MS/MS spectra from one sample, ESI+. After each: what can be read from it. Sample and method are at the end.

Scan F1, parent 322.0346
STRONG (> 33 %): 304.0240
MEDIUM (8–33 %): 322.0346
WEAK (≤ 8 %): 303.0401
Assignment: Mass differences fit H2O to 304.0240. Tentative formulas, best first: C12H13NNaO6S+ (74% of fragment height). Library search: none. Elutes at 1851 s.

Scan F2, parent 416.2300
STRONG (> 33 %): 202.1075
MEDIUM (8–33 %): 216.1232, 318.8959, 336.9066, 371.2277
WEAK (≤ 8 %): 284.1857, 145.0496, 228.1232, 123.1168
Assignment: Ion C20H34NO8+, likely [M+H]+ of C20H33NO8; structure open. Confidence 0.89. Elutes at 1896 s.
Peak formulas, by exact mass: 202.1075 C9H16NO4+ | 216.1232 C10H18NO4+ | 284.1857 C15H26NO4+
Ranked candidates for C20H33NO8 [M+H]+: COC(=O)CCC(=O)OC1CC(C)(C)N(CCOC(=O)CCC(=O)O)C(C)(C)C1 (in silico) 21% | none of these 79%

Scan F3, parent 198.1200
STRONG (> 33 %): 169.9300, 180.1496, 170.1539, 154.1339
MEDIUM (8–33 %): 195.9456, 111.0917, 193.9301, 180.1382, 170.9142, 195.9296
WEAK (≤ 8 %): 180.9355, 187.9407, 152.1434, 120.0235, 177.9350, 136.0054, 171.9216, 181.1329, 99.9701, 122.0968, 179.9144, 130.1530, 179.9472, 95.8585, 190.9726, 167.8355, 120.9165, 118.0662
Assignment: By mass alone: 152.1434 C10H18N+. No formula scored well. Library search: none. Elutes at 2154 s.

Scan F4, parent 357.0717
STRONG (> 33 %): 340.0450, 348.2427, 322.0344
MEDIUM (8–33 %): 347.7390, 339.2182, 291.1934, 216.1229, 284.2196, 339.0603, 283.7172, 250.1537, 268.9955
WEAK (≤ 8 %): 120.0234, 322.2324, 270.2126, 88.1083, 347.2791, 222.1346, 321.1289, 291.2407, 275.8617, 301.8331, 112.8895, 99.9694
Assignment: Mass differences fit NH3 to 340.0450, H2O to 339.0603, H2O + NH3 to 322.0344. No formula scored well. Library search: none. Elutes at 2471 s.

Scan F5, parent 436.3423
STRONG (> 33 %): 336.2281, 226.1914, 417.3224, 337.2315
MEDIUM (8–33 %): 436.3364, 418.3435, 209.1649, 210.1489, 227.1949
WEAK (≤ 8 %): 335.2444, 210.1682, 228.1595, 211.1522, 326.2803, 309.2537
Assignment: Tentative formulas, best first: C26H46NO4+ (61% of fragment height). Top candidate: [M+H]+ of C26H45NO4. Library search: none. Elutes at 2520 s.

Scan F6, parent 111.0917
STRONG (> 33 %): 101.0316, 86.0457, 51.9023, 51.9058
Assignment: Tentative composition C6H11N2+. Much of the strong signal is not assigned to this ion. Elutes at 2541 s.

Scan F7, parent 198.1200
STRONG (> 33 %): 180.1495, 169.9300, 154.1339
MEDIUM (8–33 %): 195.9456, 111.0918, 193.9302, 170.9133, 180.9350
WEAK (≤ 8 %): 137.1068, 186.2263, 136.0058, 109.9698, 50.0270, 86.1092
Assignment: By mass alone: 137.1068 C8H13N2+. No formula scored well. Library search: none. Elutes at 2813 s.

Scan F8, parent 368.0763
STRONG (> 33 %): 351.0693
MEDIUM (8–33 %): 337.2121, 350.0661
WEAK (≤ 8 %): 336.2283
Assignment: Mass differences fit H2O to 350.0661. Tentative formulas, best first: C14H19KNO8+ (56% of fragment height). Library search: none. Elutes at 2822 s.

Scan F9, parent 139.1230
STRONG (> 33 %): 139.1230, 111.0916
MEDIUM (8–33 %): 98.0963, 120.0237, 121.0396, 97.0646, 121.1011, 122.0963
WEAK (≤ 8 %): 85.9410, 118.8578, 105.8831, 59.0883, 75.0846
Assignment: Ion formula C8H15N2+; adduct and structure open. Elutes at 2873 s.

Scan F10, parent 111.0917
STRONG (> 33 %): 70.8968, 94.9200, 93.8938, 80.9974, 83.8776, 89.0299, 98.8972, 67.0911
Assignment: Tentative composition C6H11N2+. Much of the strong signal is not assigned to this ion. Elutes at 2875 s.

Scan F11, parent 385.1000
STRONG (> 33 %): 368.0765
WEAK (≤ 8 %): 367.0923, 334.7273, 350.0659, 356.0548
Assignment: Tentative composition C19H17N2O7+. Confidence 0.61. Elutes at 2883 s.
Peak formulas, by exact mass: 350.0659 C19H12NO6+ (loss of H2O + NH3) | 367.0923 C19H15N2O6+ (loss of H2O) | 368.0765 C19H14NO7+ (loss of NH3)
Ranked candidates for C19H16N2O7 [M+H]+: NC(=O)C1=C(O)C2(O)C(=O)c3c(cc4cccc(O)c4c3O)CC2C(N)C1=O 48% | none of these 52%

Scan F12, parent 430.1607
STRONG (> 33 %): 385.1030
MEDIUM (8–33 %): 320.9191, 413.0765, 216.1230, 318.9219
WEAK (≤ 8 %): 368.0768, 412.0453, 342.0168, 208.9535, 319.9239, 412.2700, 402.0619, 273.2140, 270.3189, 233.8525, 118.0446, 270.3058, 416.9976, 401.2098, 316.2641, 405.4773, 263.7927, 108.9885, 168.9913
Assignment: Tentative composition C21H24N3O7+. Confidence 0.52. Elutes at 3219 s.
Peak formulas, by exact mass: 216.1230 C10H18NO4+ | 385.1030 C19H17N2O7+ (loss of C2H7N)
Ranked candidates for C21H23N3O7 [M+H]+: Amicycline, CN(C)C1C(=O)C(C(N)=O)=C(O)C2(O)C(=O)C3=C(O)c4c(ccc(N)c4O)CC3CC12 38% | none of these 62%

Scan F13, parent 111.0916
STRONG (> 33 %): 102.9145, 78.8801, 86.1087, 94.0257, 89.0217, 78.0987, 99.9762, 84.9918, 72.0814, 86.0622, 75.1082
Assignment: Tentative composition C6H11N2+. Much of the strong signal is not assigned to this ion. Elutes at 3228 s.

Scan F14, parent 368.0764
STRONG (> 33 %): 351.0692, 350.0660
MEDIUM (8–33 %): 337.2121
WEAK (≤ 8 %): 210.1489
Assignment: Mass differences fit H2O to 350.0660. Tentative formulas, best first: C14H19KNO8+ (66% of fragment height). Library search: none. Elutes at 3252 s.

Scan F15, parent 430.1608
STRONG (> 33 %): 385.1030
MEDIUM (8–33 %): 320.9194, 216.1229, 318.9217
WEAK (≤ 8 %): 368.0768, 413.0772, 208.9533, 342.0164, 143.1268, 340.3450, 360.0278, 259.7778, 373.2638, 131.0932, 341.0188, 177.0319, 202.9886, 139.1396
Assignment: Tentative composition C21H24N3O7+. Confidence 0.52. Elutes at 3280 s.
Peak formulas, by exact mass: 216.1229 C10H18NO4+ | 385.1030 C19H17N2O7+ (loss of C2H7N)
Ranked candidates for C21H23N3O7 [M+H]+: Amicycline, CN(C)C1C(=O)C(C(N)=O)=C(O)C2(O)C(=O)C3=C(O)c4c(ccc(N)c4O)CC3CC12 38% | none of these 62%

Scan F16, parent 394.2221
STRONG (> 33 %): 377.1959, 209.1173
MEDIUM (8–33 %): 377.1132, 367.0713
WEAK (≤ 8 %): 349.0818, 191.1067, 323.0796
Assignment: [M+NH4]+ of C21H28O6; probably Bisphenol A bis(2,3-dihydroxypropyl) ether, CC(C)(c1ccc(OCC(O)CO)cc1)c1ccc(OCC(O)CO)cc1 or a near isomer. Class: Benzene and substituted derivatives. Confidence 0.89. Elutes at 3317 s.
Peak formulas, by exact mass: 209.1173 C12H17O3+ | 377.1959 C21H29O6+ (loss of NH3)
Ranked candidates for C21H28O6 [M+NH4]+: Bisphenol A bis(2,3-dihydroxypropyl) ether, CC(C)(c1ccc(OCC(O)CO)cc1)c1ccc(OCC(O)CO)cc1 34% | none of these 66%

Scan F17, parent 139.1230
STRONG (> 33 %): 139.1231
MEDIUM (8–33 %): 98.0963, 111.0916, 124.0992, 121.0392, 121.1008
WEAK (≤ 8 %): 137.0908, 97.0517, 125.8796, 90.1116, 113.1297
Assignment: Tentative composition C8H15N2+. Confidence 0.89. Elutes at 3334 s.
Peak formulas, by exact mass: 98.0963 C6H12N+ (loss of C2H3N) | 111.0916 C6H11N2+ (loss of C2H4) | 139.1231 precursor

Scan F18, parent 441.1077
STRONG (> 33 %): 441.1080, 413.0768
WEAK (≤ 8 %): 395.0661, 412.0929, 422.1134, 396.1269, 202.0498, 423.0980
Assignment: Tentative composition C25H17N2O6+. Confidence 0.54. Elutes at 3342 s.
Peak formulas, by exact mass: 413.0768 C23H13N2O6+ (loss of C2H4) | 441.1080 precursor
Ranked candidates for C25H16N2O6 [M+H]+: CCOC(=O)c1ccc(N2C(=O)c3ccc(-c4nc5ccccc5c(=O)o4)cc3C2=O)cc1 9% | CCOC(=O)c1cccc(N2C(=O)c3ccc(-c4nc5ccccc5c(=O)o4)cc3C2=O)c1 (in silico) 4% | none of these 87%

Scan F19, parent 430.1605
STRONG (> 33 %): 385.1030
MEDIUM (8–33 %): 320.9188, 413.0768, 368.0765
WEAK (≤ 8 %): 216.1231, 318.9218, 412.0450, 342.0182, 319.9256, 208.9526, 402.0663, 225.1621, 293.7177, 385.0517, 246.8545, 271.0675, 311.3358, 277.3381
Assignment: Tentative composition C21H24N3O7+. Confidence 0.52. Elutes at 3377 s.
Peak formulas, by exact mass: 216.1231 C10H18NO4+ | 385.1030 C19H17N2O7+ (loss of C2H7N)
Ranked candidates for C21H23N3O7 [M+H]+: Amicycline, CN(C)C1C(=O)C(C(N)=O)=C(O)C2(O)C(=O)C3=C(O)c4c(ccc(N)c4O)CC3CC12 38% | none of these 62%

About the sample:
Source given for the study: environmental samples
Instrument: LTQ Orbitrap Velos Pro
Study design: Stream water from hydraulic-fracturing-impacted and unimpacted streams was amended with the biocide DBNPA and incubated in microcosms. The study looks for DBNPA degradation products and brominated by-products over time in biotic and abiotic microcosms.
Run details: setting: Alex Branch stream; time: day 28; material: stream water; microcosm type: biotic; health: hydraulic fracturing impacted; treatment: DBNPA biocide
Study: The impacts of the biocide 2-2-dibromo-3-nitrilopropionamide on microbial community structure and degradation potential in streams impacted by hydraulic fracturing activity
